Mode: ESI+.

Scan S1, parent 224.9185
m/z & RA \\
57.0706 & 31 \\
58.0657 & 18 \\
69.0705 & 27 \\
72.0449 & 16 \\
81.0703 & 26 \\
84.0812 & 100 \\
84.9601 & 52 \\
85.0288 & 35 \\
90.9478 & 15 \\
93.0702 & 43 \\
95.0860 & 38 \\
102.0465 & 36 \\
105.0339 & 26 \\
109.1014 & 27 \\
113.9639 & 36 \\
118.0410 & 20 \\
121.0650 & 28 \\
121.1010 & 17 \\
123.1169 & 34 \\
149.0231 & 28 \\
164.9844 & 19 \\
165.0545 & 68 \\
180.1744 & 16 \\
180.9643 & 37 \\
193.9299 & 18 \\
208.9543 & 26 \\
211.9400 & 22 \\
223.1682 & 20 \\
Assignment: No formula scored well. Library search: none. Retention time: 670 s.

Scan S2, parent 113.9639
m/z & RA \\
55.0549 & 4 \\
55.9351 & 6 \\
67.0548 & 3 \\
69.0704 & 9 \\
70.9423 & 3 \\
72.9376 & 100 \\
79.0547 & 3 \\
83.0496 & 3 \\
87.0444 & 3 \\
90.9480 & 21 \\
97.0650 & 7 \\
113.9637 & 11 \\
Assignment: Reads as iron adduct ion (FeC2H4NO+). Confidence 0.95. Retention time: 667 s.

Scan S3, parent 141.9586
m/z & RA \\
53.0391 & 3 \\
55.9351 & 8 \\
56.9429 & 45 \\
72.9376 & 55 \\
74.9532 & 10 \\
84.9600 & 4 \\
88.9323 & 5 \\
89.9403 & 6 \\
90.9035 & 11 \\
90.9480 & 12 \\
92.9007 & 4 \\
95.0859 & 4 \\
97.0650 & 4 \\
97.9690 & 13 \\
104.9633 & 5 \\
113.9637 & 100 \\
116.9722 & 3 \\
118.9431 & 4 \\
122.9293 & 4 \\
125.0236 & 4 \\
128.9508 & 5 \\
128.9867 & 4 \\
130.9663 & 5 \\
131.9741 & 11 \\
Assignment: Likely inorganic or metal-containing ion. Confidence 0.80. Retention time: 667 s.

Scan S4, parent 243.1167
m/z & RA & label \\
57.0707 & 5 &  \\
69.0703 & 4 &  \\
81.0703 & 4 &  \\
83.0858 & 4 &  \\
84.9601 & 14 &  \\
91.0545 & 5 & C7H7+ \\
95.0856 & 3 &  \\
102.0915 & 13 &  \\
105.0336 & 4 &  \\
109.1013 & 3 &  \\
123.1167 & 6 &  \\
159.0126 & 3 &  \\
165.0696 & 65 & C13H9+ (loss of C6H6) \\
166.0734 & 8 &  \\
183.9118 & 3 &  \\
200.9180 & 7 &  \\
204.9491 & 3 &  \\
214.9334 & 7 &  \\
215.0855 & 3 & C17H11+ (loss of C2H4) \\
216.8905 & 3 &  \\
216.9131 & 6 &  \\
218.9294 & 3 &  \\
224.9174 & 3 &  \\
228.0931 & 12 & C18H12+• \\
229.0741 & 4 &  \\
229.9283 & 5 &  \\
234.9237 & 5 &  \\
243.1163 & 100 & C19H15+ precursor \\
Assignment: Tentatively Triphenylmethanol, OC(c1ccccc1)(c1ccccc1)c1ccccc1 (C19H16O, [M+H-H2O]+). Confidence 0.56. Retention time: 670 s.
Possible structures (probability): 56% Triphenylmethanol, OC(c1ccccc1)(c1ccccc1)c1ccccc1 as [M+H-H2O]+; 3% 9-phenyl-9H-fluorene, c1ccc(C2c3ccccc3-c3ccccc32)cc1 as [M+H]+; 41% something else

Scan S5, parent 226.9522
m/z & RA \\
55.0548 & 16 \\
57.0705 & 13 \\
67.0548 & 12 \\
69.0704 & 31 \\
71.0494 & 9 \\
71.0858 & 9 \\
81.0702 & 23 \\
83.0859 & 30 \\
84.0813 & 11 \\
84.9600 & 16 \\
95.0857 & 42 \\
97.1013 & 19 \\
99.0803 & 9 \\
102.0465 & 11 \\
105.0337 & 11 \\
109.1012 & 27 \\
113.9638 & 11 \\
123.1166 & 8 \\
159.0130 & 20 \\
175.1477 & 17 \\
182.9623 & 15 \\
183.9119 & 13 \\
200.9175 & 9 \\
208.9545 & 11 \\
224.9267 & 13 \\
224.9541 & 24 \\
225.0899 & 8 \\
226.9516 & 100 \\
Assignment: Mass differences fit CO2 to 182.9623. No formula scored well. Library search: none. Retention time: 668 s.

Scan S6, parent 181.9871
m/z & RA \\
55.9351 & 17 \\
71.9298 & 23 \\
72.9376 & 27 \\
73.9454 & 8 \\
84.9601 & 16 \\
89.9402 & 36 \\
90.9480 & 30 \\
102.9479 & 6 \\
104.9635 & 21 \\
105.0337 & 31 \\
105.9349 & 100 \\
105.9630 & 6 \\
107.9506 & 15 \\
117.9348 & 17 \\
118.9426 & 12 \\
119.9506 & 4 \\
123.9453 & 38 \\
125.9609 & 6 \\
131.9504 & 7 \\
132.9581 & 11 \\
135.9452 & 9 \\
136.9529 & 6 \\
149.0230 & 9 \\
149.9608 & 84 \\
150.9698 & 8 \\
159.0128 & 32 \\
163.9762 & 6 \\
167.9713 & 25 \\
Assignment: Likely inorganic or metal-containing ion. Confidence 0.80. Retention time: 671 s.

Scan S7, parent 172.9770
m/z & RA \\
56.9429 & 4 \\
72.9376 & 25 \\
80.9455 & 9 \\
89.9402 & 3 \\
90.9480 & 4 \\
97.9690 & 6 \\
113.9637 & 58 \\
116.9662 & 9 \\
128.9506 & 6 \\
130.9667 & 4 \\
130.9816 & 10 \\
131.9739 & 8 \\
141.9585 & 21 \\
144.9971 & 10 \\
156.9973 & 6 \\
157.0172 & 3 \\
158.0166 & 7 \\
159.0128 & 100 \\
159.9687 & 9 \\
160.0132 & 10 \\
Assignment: Likely inorganic or metal-containing ion. Confidence 0.80. Retention time: 671 s.

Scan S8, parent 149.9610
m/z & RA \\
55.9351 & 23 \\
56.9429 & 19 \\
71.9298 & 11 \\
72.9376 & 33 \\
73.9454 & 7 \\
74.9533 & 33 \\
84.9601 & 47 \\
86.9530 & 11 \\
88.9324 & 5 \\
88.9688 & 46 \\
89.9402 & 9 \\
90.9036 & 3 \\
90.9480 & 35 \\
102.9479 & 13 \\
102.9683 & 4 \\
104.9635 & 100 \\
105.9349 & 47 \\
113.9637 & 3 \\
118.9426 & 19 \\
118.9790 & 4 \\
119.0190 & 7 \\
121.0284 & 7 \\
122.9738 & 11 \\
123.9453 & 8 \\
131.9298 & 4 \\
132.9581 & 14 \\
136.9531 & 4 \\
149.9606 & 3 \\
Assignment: Likely inorganic or metal-containing ion. Confidence 0.80. Retention time: 672 s.

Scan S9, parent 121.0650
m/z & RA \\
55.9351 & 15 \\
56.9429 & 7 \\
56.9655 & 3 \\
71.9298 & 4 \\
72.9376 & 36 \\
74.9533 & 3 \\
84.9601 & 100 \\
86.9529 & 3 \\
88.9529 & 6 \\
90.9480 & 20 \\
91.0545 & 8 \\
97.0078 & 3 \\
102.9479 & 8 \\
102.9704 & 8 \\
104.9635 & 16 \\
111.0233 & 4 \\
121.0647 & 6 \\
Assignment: Ion formula probably C8H9O+. This spectrum alone may not be enough to confirm it. Much of the strong signal is not assigned to this ion. Retention time: 672 s.

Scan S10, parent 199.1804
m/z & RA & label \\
55.0548 & 11 & C4H7+ \\
57.0706 & 16 & C4H9+ \\
67.0546 & 8 & C5H7+ \\
69.0704 & 31 & C5H9+ \\
71.0495 & 9 & C4H7O+ \\
72.9376 & 8 &  \\
74.0969 & 100 & C4H12N+ \\
81.0703 & 14 & C6H9+ \\
83.0859 & 17 & C6H11+ \\
84.9601 & 20 &  \\
85.0650 & 7 & C5H9O+ \\
88.0760 & 12 & C4H10NO+ \\
95.0860 & 10 & C7H11+ \\
97.1014 & 7 & C7H13+ \\
100.0759 & 36 & C5H10NO+ (loss of C6H13N) \\
102.0916 & 8 & C5H12NO+ (loss of C6H11N) \\
102.9479 & 7 &  \\
111.1170 & 14 & C8H15+ (loss of C3H8N2O) \\
137.9639 & 8 &  \\
144.9971 & 20 &  \\
153.9588 & 14 &  \\
155.9744 & 44 &  \\
156.9826 & 17 &  \\
159.0129 & 13 &  \\
159.9455 & 14 &  \\
168.9975 & 7 &  \\
177.9561 & 40 &  \\
199.1803 & 30 & C11H23N2O+ precursor \\
Assignment: Ion formula probably C11H23N2O+. Confidence 0.58. Retention time: 667 s.

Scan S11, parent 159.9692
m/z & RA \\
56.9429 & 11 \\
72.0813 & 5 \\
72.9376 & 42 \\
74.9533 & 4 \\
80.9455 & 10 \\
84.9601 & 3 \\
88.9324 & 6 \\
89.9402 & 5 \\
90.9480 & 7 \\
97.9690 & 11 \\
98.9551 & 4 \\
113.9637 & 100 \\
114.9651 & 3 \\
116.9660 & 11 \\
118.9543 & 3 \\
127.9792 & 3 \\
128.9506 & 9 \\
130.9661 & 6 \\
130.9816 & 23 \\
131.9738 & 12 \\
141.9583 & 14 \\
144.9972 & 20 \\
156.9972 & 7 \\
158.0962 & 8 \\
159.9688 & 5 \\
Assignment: Likely inorganic or metal-containing ion. Confidence 0.80. Retention time: 670 s.

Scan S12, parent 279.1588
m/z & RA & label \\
57.0706 & 23 & C4H9+ \\
84.9601 & 9 &  \\
149.0231 & 100 & C8H5O3+ \\
150.0265 & 10 &  \\
208.8827 & 10 &  \\
220.9055 & 5 &  \\
226.8933 & 11 &  \\
235.1685 & 5 &  \\
236.8770 & 5 &  \\
237.9078 & 6 &  \\
238.9501 & 4 &  \\
248.8999 & 10 &  \\
251.8847 & 3 &  \\
254.8882 & 4 &  \\
266.9098 & 4 &  \\
Assignment: Likely formula C16H22O4 ([M+H]+, ion C16H23O4+). Class: Benzene and substituted derivatives. Confidence 0.86. Retention time: 670 s.
Possible structures for C16H22O4 [M+H]+ (probability): 11% Octyl hydrogen phthalate, CCCCCCCCOC(=O)c1ccccc1C(=O)O; 7% Diisobutyl phthalate, CC(C)COC(=O)c1ccccc1C(=O)OCC(C)C; 5% Dibutyl phthalate, CCCCOC(=O)c1ccccc1C(=O)OCCCC; 77% something else

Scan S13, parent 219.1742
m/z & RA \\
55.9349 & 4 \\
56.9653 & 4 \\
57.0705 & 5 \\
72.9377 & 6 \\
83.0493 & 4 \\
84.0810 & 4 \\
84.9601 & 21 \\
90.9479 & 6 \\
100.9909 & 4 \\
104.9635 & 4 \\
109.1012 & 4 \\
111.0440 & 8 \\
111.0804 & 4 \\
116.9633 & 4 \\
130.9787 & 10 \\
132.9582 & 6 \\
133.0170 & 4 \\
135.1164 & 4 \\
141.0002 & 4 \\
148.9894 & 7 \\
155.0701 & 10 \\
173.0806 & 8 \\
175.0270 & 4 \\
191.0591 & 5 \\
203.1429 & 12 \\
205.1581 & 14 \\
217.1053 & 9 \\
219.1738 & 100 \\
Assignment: Fragments with one fitting formula: 111.0804 C7H11O+, 109.1012 C8H13+, 83.0493 C5H7O+. No formula scored well. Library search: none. Retention time: 667 s.

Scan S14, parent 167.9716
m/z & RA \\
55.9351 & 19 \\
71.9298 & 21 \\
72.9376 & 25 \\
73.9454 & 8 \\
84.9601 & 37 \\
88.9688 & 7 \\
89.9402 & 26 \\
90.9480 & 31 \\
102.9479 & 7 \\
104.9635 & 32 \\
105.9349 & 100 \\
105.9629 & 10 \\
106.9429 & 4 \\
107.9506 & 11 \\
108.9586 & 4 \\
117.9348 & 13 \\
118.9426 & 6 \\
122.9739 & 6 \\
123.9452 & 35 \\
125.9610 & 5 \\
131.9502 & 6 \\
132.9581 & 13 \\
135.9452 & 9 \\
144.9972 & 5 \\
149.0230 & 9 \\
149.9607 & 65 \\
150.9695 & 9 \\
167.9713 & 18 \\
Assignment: Likely inorganic or metal-containing ion. Confidence 0.80. Retention time: 670 s.

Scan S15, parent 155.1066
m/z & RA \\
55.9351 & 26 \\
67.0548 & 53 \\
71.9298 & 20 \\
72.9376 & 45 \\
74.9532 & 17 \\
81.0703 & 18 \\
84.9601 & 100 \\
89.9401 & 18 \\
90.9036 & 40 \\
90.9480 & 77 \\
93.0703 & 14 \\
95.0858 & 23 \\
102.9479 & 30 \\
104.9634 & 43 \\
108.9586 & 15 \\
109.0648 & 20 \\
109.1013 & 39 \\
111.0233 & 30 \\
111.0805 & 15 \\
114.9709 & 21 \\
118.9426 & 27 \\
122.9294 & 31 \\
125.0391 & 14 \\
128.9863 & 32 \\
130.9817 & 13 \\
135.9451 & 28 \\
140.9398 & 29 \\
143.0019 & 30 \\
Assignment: Likely formula C9H14O2 ([M+H]+, ion C9H15O2+). Much of the strong signal is not assigned to this ion. Retention time: 670 s.

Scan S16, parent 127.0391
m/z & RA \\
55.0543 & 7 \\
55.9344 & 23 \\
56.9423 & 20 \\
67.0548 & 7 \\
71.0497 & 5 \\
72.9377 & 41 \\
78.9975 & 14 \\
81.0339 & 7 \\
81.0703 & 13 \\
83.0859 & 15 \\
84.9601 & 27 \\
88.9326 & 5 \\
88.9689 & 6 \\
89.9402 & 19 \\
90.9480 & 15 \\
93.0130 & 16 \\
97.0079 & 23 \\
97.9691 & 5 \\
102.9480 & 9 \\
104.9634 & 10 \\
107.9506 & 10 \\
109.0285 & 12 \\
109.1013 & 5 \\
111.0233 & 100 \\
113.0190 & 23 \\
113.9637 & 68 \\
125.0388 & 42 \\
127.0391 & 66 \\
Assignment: Ion formula probably C6H7O3+. This spectrum alone may not be enough to confirm it. Much of the strong signal is not assigned to this ion. Retention time: 671 s.

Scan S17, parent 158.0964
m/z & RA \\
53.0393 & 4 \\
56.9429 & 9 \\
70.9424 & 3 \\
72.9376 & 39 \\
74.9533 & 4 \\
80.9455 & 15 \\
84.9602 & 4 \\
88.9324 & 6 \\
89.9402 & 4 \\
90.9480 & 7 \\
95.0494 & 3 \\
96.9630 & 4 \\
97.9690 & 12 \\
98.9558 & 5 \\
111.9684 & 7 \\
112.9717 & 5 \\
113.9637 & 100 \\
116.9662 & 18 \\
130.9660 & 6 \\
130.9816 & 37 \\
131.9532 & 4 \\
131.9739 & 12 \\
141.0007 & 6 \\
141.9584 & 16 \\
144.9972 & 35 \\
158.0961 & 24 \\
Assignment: Likely inorganic or metal-containing ion. Confidence 0.80. Retention time: 671 s.

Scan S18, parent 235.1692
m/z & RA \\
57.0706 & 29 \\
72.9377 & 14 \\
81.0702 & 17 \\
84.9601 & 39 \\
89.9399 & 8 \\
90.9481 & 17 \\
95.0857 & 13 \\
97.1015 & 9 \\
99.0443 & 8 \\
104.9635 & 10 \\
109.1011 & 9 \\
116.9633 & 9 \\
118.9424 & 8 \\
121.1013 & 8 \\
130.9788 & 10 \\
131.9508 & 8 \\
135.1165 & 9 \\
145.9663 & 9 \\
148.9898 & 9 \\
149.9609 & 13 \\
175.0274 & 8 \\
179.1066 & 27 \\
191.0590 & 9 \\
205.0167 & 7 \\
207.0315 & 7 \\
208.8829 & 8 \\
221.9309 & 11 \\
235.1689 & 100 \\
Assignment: Ion formula C15H23O2+; adduct and structure open. Retention time: 672 s.

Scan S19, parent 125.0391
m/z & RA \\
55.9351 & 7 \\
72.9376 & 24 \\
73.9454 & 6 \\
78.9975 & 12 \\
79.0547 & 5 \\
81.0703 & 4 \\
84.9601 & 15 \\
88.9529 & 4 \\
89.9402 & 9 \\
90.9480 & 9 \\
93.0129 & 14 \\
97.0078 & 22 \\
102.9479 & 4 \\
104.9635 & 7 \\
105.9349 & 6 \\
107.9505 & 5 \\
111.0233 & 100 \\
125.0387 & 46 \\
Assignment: Mass differences fit C2H4 to 97.0078, CH4O to 93.0129, C2H6O to 78.9975. No formula scored well. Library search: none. Retention time: 671 s.

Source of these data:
Source: Nelumbo nucifera
MS platform: Q Exactive
Study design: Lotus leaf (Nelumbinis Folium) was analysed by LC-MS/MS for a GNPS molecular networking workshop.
Material: leaf
Method: Q Exactive
Title: Workshop molecular network
MassIVE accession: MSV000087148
